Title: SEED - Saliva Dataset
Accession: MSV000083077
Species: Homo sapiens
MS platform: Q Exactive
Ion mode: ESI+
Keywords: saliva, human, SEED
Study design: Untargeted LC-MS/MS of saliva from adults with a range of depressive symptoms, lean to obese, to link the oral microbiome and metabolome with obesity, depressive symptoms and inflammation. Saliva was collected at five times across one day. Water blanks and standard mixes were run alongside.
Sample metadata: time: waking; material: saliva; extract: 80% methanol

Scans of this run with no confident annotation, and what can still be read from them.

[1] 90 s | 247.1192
247.1196  100.0 = C12H15N4O2+ (precursor); 230.0827  1.0; 189.0745  1.6; 188.0709  45.9 = C11H10NO2+ loss of CH5N3; 175.0740  9.0 = C9H9N3O+•; 146.0604  17.6 = C9H8NO+; 144.0812  4.9 = C10H10N+; 135.0548  1.1; 134.0477  6.7 = C7H6N2O+•; 120.0815  1.0; 118.0654  1.1; 107.0493  1.3; 84.9601  1.2; 70.0657  1.1; 60.0813  22.4 = C3H10N+
What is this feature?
Tentative composition C12H15N4O2+. A better scan would help confirm this.

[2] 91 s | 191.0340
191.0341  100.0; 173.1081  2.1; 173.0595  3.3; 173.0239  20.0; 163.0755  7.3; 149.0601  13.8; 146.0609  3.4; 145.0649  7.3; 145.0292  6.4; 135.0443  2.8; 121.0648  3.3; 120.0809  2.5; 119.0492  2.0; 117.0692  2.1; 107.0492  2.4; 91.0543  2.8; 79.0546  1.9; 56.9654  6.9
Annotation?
Losses from the precursor: H2O to 173.0239, CH2O2 to 145.0292. No formula scored well. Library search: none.

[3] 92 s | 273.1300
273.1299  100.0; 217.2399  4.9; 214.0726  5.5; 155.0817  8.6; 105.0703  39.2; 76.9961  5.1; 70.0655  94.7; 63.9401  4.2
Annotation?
By mass alone: 105.0703 C8H9+, 70.0655 C4H8N+. Often a marker: 70.0655 (proline immonium); isomers are possible. Ranked ion formulas (unconfirmed): C8H21N2O8+, score 0.15. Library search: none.

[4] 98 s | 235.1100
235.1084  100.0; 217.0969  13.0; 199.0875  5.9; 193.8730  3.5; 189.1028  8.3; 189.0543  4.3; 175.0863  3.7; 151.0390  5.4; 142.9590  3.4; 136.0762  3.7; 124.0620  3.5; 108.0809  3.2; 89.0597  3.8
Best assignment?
By mass alone: 136.0762 C8H10NO+, 89.0597 C4H9O2+. Often a marker: 136.0762 (tyrosine immonium), 89.0597 (polyethylene glycol unit); isomers are possible. No formula scored well. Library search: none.

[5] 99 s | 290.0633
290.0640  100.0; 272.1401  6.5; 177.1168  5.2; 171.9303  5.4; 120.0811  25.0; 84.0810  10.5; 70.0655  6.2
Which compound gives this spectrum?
By mass alone: 120.0811 C8H10N+, 84.0810 C5H10N+, 70.0655 C4H8N+. Often a marker: 120.0811 (phenylalanine immonium), 84.0810 (lysine or pipecolate immonium), 70.0655 (proline immonium); isomers are possible. Ranked ion formulas (unconfirmed): C18H12NOS+, score 0.12. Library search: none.

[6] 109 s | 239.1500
221.1320  3.2; 192.1027  2.7; 179.0720  2.5; 133.0862  37.9 = C6H13O3+; 124.0394  10.2; 110.0603  3.2; 94.0647  2.3; 89.0599  100.0 = C4H9O2+; 84.9601  3.6
What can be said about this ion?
[M+H]+ of C10H22O6; probably pentaethylene glycol, OCCOCCOCCOCCOCCO or a near isomer. Likely class: Organooxygen compounds.
Candidates for C10H22O6 [M+H]+, with the chance of each: pentaethylene glycol, OCCOCCOCCOCCOCCO 44% | something else 56%

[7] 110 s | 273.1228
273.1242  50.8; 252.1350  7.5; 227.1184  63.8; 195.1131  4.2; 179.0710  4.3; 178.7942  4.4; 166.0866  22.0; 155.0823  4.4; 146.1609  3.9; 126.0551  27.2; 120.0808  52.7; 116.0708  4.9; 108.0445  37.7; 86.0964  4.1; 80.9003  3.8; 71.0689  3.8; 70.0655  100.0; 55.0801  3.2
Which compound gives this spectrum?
Losses from the precursor: CH2O2 to 227.1184. Ranked ion formulas (unconfirmed): C15H17N2O3+, score 0.84. If right, neutral C15H16N2O3, [M+H]+. Assuming C15H17N2O3+: fragments: 227.1184 C14H15N2O+, 179.0710 C10H11O3+, 166.0866 C9H12NO2+, 155.0823 C7H11N2O2+, 126.0551 C6H8NO2+, 120.0808 C8H10N+, 116.0708 C5H10NO2+, 108.0445 C6H6NO+, 86.0964 C5H12N+, 70.0655 C4H8N+. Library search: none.

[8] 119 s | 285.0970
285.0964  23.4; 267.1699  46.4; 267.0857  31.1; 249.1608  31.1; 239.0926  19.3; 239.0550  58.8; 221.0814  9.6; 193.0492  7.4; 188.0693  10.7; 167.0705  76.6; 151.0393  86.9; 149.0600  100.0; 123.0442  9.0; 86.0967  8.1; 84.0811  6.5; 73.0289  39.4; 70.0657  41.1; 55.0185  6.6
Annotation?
Losses from the precursor: H2O to 267.0857, CH2O2 to 239.0926, C2H6O to 239.0550. By mass alone: 123.0442 C7H7O2+, 84.0811 C5H10N+, 73.0289 C3H5O2+, 70.0657 C4H8N+, 55.0185 C3H3O+. Often a marker: 70.0657 (proline immonium); isomers are possible. No formula scored well. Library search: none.

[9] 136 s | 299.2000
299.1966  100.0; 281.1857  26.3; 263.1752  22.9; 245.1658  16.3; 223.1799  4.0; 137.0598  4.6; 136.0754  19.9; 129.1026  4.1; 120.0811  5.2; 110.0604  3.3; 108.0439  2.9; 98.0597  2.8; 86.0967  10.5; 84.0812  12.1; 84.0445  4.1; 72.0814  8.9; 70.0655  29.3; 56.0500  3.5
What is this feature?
By mass alone: 120.0811 C8H10N+, 86.0967 C5H12N+, 84.0812 C5H10N+, 84.0445 C4H6NO+, 72.0814 C4H10N+, 70.0655 C4H8N+, 56.0500 C3H6N+. Often a marker: 120.0811 (phenylalanine immonium), 86.0967 (leucine or isoleucine immonium), 84.0812 (lysine or pipecolate immonium); isomers are possible. No formula scored well. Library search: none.

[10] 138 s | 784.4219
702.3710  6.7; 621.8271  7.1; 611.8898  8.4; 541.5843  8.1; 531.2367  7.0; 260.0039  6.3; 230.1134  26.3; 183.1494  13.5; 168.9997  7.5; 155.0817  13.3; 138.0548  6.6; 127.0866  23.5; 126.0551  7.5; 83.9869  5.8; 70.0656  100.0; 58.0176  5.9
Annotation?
By mass alone: 155.0817 C7H11N2O2+, 138.0548 C7H8NO2+, 127.0866 C6H11N2O+, 126.0551 C6H8NO2+, 70.0656 C4H8N+. Often a marker: 70.0656 (proline immonium); isomers are possible. No formula scored well. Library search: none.

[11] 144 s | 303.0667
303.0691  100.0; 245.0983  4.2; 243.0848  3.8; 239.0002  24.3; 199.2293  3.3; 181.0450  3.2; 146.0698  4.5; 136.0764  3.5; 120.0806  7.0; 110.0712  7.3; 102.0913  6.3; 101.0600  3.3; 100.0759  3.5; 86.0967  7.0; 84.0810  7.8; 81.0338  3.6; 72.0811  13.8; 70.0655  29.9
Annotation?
By mass alone: 136.0764 C8H10NO+, 110.0712 C5H8N3+, 102.0913 C5H12NO+, 101.0600 C5H9O2+, 100.0759 C5H10NO+, 86.0967 C5H12N+, 84.0810 C5H10N+, 81.0338 C5H5O+, 72.0811 C4H10N+, 70.0655 C4H8N+. Often a marker: 110.0712 (histidine immonium), 86.0967 (leucine or isoleucine immonium), 84.0810 (lysine or pipecolate immonium); isomers are possible. No formula scored well. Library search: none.

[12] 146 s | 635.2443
635.2448  41.9 = C29H36N6NaO9+ (precursor); 569.3186  6.4; 538.1876  11.5; 435.1608  10.0 = C16H24N6NaO7+; 244.1295  7.1 = C10H18N3O4+; 155.0827  9.8; 147.0771  6.0 = C5H11N2O3+; 129.1023  6.3 = C6H13N2O+; 127.0864  8.6 = C6H11N2O+; 126.0554  6.3 = C6H8NO2+; 115.0867  6.1 = C5H11N2O+; 110.0714  6.6 = C5H8N3+; 108.9804  5.4; 98.0594  6.7 = C5H8NO+; 86.0968  6.6 = C5H12N+; 84.0811  10.3 = C5H10N+; 72.0812  6.5 = C4H10N+; 70.0656  100.0 = C4H8N+
Which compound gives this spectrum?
Likely formula C29H36N6O9 ([M+Na]+, ion C29H36N6NaO9+). Likely class: Polypeptides. Another ion of the same compound would help confirm this.

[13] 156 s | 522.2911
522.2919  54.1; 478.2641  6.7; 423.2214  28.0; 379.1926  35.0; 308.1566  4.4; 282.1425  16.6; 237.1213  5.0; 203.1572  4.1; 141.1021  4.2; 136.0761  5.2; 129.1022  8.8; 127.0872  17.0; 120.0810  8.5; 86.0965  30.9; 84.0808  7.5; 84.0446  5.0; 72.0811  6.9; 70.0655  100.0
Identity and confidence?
By mass alone: 136.0761 C8H10NO+, 129.1022 C6H13N2O+, 127.0872 C6H11N2O+, 120.0810 C8H10N+, 86.0965 C5H12N+, 84.0808 C5H10N+, 72.0811 C4H10N+, 70.0655 C4H8N+. Often a marker: 86.0965 (leucine or isoleucine immonium), 70.0655 (proline immonium); isomers are possible. No formula scored well. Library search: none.

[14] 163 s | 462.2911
229.0542  5.5; 217.1279  11.2; 216.1233  26.2 = C10H18NO4+; 136.0760  10.8; 133.0862  11.6 = C6H13O3+; 131.0704  11.7 = C6H11O3+; 129.1023  23.9; 127.0870  7.1; 120.0810  9.6; 113.0601  8.1 = C6H9O2+; 110.0715  5.3; 99.0442  6.4 = C5H7O2+; 89.0599  37.7 = C4H9O2+; 87.0443  100.0 = C4H7O2+; 86.0967  27.6; 84.0810  22.5; 72.0814  14.4; 70.0656  87.6
Best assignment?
Tentative composition C19H44NO11+. The call may need more than this one scan.

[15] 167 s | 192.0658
192.0657  100.0 = C10H10NO3+ (precursor); 175.0747  1.0; 175.0589  1.2; 174.0911  1.5; 174.0551  22.8 = C10H8NO2+ loss of H2O; 165.0912  1.3; 165.0553  1.1 = C9H9O3+ loss of HCN; 164.1072  1.3; 161.0708  1.4; 156.0446  1.5 = C10H6NO+ loss of 2 H2O; 151.1120  2.4; 149.0598  1.0 = C9H9O2+ loss of HNCO; 147.1166  0.9; 146.0962  1.0; 133.1016  1.2; 133.0652  1.3 = C9H9O+ loss of CHNO2; 91.0543  1.6 = C7H7+; 84.9597  1.2
What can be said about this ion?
Likely formula C10H9NO3 ([M+H]+, ion C10H10NO3+).
